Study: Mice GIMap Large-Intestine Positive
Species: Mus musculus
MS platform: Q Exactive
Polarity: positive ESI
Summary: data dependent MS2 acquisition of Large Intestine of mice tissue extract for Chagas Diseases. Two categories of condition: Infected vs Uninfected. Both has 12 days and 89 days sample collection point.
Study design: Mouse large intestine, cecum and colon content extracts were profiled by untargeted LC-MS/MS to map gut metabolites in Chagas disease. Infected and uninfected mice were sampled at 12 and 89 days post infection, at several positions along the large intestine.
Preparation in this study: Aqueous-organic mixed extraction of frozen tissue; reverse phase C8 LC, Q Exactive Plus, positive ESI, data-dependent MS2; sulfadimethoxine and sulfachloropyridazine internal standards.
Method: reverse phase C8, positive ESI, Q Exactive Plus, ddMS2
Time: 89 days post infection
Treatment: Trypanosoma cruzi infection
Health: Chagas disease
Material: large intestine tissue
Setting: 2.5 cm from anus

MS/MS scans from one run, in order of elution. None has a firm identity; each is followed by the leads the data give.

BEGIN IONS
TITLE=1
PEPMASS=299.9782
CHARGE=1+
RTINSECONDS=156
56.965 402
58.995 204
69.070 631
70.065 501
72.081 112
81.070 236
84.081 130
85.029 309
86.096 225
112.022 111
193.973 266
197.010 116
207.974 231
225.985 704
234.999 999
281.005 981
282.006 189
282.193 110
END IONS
Low-mass fragments fit 86.096 C5H12N+, 85.029 C4H5O2+, 84.081 C5H10N+, 81.070 C6H9+, 72.081 C4H10N+, 70.065 C4H8N+, 69.070 C5H9+.

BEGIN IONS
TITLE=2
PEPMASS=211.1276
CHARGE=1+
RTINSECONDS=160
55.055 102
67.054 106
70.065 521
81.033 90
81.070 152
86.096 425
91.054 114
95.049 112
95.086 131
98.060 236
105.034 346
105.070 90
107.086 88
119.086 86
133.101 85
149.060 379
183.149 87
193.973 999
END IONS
Low-mass fragments fit 133.101 C10H13+, 119.086 C9H11+, 107.086 C8H11+, 105.070 C8H9+, 95.086 C7H11+, 91.054 C7H7+, 86.096 C5H12N+, 81.070 C6H9+, 70.065 C4H8N+, 67.054 C5H7+, 55.055 C4H7+.

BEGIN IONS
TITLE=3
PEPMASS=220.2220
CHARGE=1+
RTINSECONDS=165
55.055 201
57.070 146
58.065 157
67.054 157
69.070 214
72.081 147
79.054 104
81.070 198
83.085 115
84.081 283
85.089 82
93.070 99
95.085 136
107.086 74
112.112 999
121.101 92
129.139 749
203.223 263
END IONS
Not annotated.
